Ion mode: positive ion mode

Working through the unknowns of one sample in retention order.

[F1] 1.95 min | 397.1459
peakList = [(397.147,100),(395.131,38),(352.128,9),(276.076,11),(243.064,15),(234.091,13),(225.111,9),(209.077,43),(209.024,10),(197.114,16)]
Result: Ion formula probably C17H26NaO9+. This scan alone may not settle the call.

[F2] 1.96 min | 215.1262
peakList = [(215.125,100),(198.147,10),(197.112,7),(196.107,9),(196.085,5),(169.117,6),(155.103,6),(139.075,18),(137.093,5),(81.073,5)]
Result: Unassigned.

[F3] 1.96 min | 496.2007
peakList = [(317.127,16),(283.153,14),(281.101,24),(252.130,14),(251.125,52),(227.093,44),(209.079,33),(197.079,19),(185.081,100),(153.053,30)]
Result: Ion formula probably C20H34NO13+.

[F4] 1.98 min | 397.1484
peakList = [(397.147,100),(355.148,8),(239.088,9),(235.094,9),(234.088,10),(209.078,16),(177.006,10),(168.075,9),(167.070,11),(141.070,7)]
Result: Ion formula probably C17H26NaO9+. This scan alone may not settle the call.

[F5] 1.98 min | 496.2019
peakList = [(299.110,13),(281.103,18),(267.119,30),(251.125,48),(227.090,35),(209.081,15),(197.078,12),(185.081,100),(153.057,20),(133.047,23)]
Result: Tentatively Kelampayoside A, COc1cc(OC2OC(COC3OCC(O)(CO)C3O)C(O)C(O)C2O)cc(OC)c1OC or a related isomer (C20H30O13, [M+NH4]+).

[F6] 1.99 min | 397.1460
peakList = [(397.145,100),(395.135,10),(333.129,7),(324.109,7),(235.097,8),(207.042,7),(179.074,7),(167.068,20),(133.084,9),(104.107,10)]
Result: Ion formula probably C17H26NaO9+. This scan alone may not settle the call.

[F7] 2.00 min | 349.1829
peakList = [(349.184,100,"C14H30NaO8+ (precursor)"),(285.081,1),(211.073,1),(188.065,1),(186.084,10),(185.080,57,"C9H13O4+"),(170.058,1),(154.062,6,"C8H10O3+•"),(153.055,13,"C8H9O3+"),(125.059,5,"C7H9O2+")]
Result: Likely heptaethylene glycol, OCCOCCOCCOCCOCCOCCOCCO or a close isomer (C14H30O8, [M+Na]+). Another ion of the same compound would help confirm this. Estimated probability 0.72.

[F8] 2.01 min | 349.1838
peakList = [(349.183,100,"C14H30NaO8+ (precursor)"),(347.157,1),(211.076,1),(186.084,10),(185.080,39,"C9H13O4+"),(170.057,2),(154.062,6,"C8H10O3+•"),(153.055,7),(139.037,1),(125.060,2,"C7H9O2+")]
Result: [M+Na]+ of C14H30O8; best candidate, uncertain: heptaethylene glycol, OCCOCCOCCOCCOCCOCCOCCO. Another ion of the same compound would help confirm this. Estimated probability 0.51.

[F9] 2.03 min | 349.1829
peakList = [(349.183,100,"C14H30NaO8+ (precursor)"),(211.076,2),(194.055,1),(186.083,3),(185.081,18,"C9H13O4+"),(170.057,1),(154.059,3),(153.054,5,"C8H9O3+"),(139.043,1),(125.060,1,"C7H9O2+")]
Result: [M+Na]+ of C14H30O8; best candidate, uncertain: heptaethylene glycol, OCCOCCOCCOCCOCCOCCOCCO. Another ion of the same compound would help confirm this. Estimated probability 0.52.

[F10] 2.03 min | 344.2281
peakList = [(328.205,21),(327.200,100,"C14H31O8+ (NH3 lost)"),(248.122,9),(221.137,10),(185.081,90,"C9H13O4+"),(181.083,12),(153.054,13,"C8H9O3+"),(133.084,13),(125.057,12),(89.060,42,"C4H9O2+")]
Result: [M+NH4]+ of C14H30O8; best candidate, uncertain: heptaethylene glycol, OCCOCCOCCOCCOCCOCCOCCO. This scan alone may not settle the call. Estimated probability 0.54.
Structure candidates for C14H30O8 [M+NH4]+, most likely first: 0.54 heptaethylene glycol, OCCOCCOCCOCCOCCOCCOCCO; 0.46 not listed

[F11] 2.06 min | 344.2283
peakList = [(342.164,7),(328.207,17),(327.202,100,"C14H31O8+ (NH3 lost)"),(221.141,6),(211.074,8),(185.088,7),(177.111,9),(134.090,6),(133.087,24),(89.059,13,"C4H9O2+")]
Result: [M+NH4]+ of C14H30O8; best candidate, uncertain: heptaethylene glycol, OCCOCCOCCOCCOCCOCCOCCO. This scan alone may not settle the call. Estimated probability 0.57.
Structure candidates for C14H30O8 [M+NH4]+, most likely first: 0.57 heptaethylene glycol, OCCOCCOCCOCCOCCOCCOCCO; 0.43 not listed

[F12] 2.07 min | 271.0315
peakList = [(271.031,42,"C9H11N4O2S2+ (precursor)"),(195.105,2),(191.102,2),(158.007,4),(157.018,3),(156.012,100,"C6H6NO2S+"),(116.030,4),(109.051,2),(108.042,10,"C4H4N4+•"),(92.048,8)]
Result: [M+H]+ of C9H10N4O2S2; best candidate, uncertain: sulfamethizole, Cc1nnc(NS(=O)(=O)c2ccc(N)cc2)s1. This scan alone may not settle the call. Estimated probability 0.54.
Structure candidates for C9H10N4O2S2 [M+H]+, most likely first: 0.54 sulfamethizole, Cc1nnc(NS(=O)(=O)c2ccc(N)cc2)s1; 0.46 not listed

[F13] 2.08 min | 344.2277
peakList = [(328.199,12),(327.200,100,"C14H31O8+ (NH3 lost)"),(314.190,11),(259.117,11),(239.154,18),(211.078,14),(207.104,11),(177.120,13),(133.086,41,"C6H13O3+"),(89.061,26)]
Result: [M+NH4]+ of C14H30O8; best candidate, uncertain: heptaethylene glycol, OCCOCCOCCOCCOCCOCCOCCO. This scan alone may not settle the call. Estimated probability 0.54.
Structure candidates for C14H30O8 [M+NH4]+, most likely first: 0.54 heptaethylene glycol, OCCOCCOCCOCCOCCOCCOCCO; 0.46 not listed

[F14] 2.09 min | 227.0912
peakList = [(227.091,100,"C11H15O5+ (precursor)"),(209.078,21),(182.050,16),(181.049,95,"C9H9O4+ (C2H6O lost)"),(169.119,15),(155.071,60,"C8H11O3+ (C3H4O2 lost)"),(153.093,15),(140.044,24),(124.119,15),(99.043,16,"C5H7O2+")]
Result: Likely formula C11H14O5 ([M+H]+, ion C11H15O5+). Estimated probability 0.83.
Structure candidates for C11H14O5 [M+H]+, most likely first: 0.33 COc1cc(C(=O)CCO)cc(OC)c1O; 0.04 4-hydroxy-3-(2-hydroxypropyl)-5-methoxybenzoic acid, COc1cc(C(=O)O)cc(CC(C)O)c1O; 0.03 3-hydroxy-1-(3-hydroxy-4,5-dimethoxyphenyl)propan-1-one, COc1cc(C(=O)CCO)cc(O)c1OC; 0.60 not listed

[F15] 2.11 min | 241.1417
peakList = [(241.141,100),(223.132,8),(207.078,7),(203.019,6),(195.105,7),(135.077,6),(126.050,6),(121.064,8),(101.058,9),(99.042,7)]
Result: Ion formula probably C11H22NaO4+. This scan alone may not settle the call.

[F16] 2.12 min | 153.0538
peakList = [(153.053,100,"C8H9O3+ (precursor)"),(150.063,3),(136.080,3),(125.060,44,"C7H9O2+ (CO lost)"),(111.081,3),(111.045,24,"C6H7O2+ (C2H2O lost)"),(110.035,10),(108.081,3),(95.047,5),(93.034,27,"C6H5O+ (C2H4O2 lost)")]
Result: Likely formula C8H8O3 ([M+H]+, ion C8H9O3+). This scan alone may not settle the call. Estimated probability 0.82.
Structure candidates for C8H8O3 [M+H]+, most likely first: 0.14 Vanillin, COc1cc(C=O)ccc1O; 0.07 3-Methylsalicylic acid, Cc1cccc(C(=O)O)c1O; 0.04 3-(cyclobuten-1-yl)oxolane-2,5-dione, O=C1CC(C2=CCC2)C(=O)O1; 0.75 not listed

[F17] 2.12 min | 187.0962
peakList = [(187.095,64,"C9H15O4+ (precursor)"),(169.084,25),(151.077,21),(141.091,23,"C8H13O2+ (CH2O2 lost)"),(124.084,8),(123.114,5),(123.080,100,"C8H11O+ (CH2O2 + H2O lost)"),(117.013,7),(95.086,34,"C7H11+ (C2H4O4 lost)"),(81.068,12)]
Result: Likely formula C9H14O4 ([M+H]+, ion C9H15O4+). This scan alone may not settle the call. Estimated probability 0.88.

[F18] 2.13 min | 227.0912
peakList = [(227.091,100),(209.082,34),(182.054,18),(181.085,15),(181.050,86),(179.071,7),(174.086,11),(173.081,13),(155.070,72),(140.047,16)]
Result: Likely formula C11H14O5 ([M+H]+, ion C11H15O5+).

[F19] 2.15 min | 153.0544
peakList = [(153.054,100,"C8H9O3+ (precursor)"),(125.060,53,"C7H9O2+ (CO lost)"),(125.035,2),(124.039,3),(122.052,3),(111.116,3),(111.044,8,"C6H7O2+ (C2H2O lost)"),(107.081,3),(93.067,3),(93.032,25)]
Result: [M+H]+ of C8H8O3; best candidate, uncertain: Vanillin, COc1cc(C=O)ccc1O. This scan alone may not settle the call. Estimated probability 0.60.
Structure candidates for C8H8O3 [M+H]+, most likely first: 0.60 Vanillin, COc1cc(C=O)ccc1O; 0.03 3-methylperoxybenzaldehyde, COOc1cccc(C=O)c1; 0.37 not listed

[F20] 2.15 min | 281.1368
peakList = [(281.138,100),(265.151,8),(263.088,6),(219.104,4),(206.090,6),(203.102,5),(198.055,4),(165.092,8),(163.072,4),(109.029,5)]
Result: Ion formula probably C15H21O5+. This scan alone may not settle the call.

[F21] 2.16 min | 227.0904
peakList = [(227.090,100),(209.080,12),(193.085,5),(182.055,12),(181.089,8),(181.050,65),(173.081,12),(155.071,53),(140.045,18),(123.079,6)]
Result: Likely formula C11H14O5 ([M+H]+, ion C11H15O5+).

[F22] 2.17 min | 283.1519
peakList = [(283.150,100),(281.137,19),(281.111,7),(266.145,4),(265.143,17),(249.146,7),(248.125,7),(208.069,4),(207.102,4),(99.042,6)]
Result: Ion formula probably C13H24NaO5+. This scan alone may not settle the call.

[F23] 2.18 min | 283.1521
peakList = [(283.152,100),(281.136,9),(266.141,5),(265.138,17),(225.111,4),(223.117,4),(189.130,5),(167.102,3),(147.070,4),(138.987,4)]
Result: Ion formula probably C13H24NaO5+. This scan alone may not settle the call.

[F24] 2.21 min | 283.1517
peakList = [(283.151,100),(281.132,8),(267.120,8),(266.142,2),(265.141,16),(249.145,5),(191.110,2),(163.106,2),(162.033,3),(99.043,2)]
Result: Ion formula probably C13H24NaO5+. This scan alone may not settle the call.

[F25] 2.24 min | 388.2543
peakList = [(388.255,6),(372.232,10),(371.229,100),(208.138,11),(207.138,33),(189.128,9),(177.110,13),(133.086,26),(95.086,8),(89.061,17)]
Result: Ion formula probably C16H38NO9+. This scan alone may not settle the call.

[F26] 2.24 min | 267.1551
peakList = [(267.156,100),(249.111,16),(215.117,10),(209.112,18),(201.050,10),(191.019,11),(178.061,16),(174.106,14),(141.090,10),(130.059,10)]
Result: Ion formula probably C13H24NaO4+. This scan alone may not settle the call.

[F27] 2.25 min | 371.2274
peakList = [(371.226,100,"C16H35O9+ (precursor)"),(369.190,8),(369.155,16),(327.193,13),(326.043,6),(245.071,6),(221.138,9,"C10H21O5+"),(177.115,36),(133.086,79,"C6H13O3+"),(89.059,58,"C4H9O2+")]
Result: Ion formula probably C16H35O9+. Estimated probability 0.83.

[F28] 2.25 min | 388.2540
peakList = [(388.256,11,"C16H38NO9+ (precursor)"),(372.228,18),(371.228,100,"C16H35O9+ (NH3 lost)"),(207.134,9),(178.115,4),(177.110,12),(149.094,7),(135.118,7),(133.085,31),(89.059,19,"C4H9O2+")]
Result: [M+NH4]+ of C16H34O9; best candidate, uncertain: Octaethylene glycol, OCCOCCOCCOCCOCCOCCOCCOCCO. This scan alone may not settle the call. Estimated probability 0.56.
Structure candidates for C16H34O9 [M+NH4]+, most likely first: 0.56 Octaethylene glycol, OCCOCCOCCOCCOCCOCCOCCOCCO; 0.44 not listed

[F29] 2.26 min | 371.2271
peakList = [(371.227,100,"C16H35O9+ (precursor)"),(369.192,7),(327.199,7),(283.178,8),(221.141,16),(177.113,46,"C8H17O4+"),(133.086,68,"C6H13O3+"),(131.066,7),(90.061,7),(89.059,75,"C4H9O2+")]
Result: The ion is C16H35O9+. This scan alone may not settle the call. Estimated probability 0.97.

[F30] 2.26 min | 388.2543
peakList = [(388.251,10,"C16H38NO9+ (precursor)"),(372.227,12),(371.227,100,"C16H35O9+ (NH3 lost)"),(283.171,5),(264.096,5),(221.137,5),(177.110,14),(133.087,27),(113.037,5),(89.060,39,"C4H9O2+")]
Result: [M+NH4]+ of C16H34O9; best candidate, uncertain: Octaethylene glycol, OCCOCCOCCOCCOCCOCCOCCOCCO. This scan alone may not settle the call. Estimated probability 0.56.
Structure candidates for C16H34O9 [M+NH4]+, most likely first: 0.56 Octaethylene glycol, OCCOCCOCCOCCOCCOCCOCCOCCO; 0.44 not listed
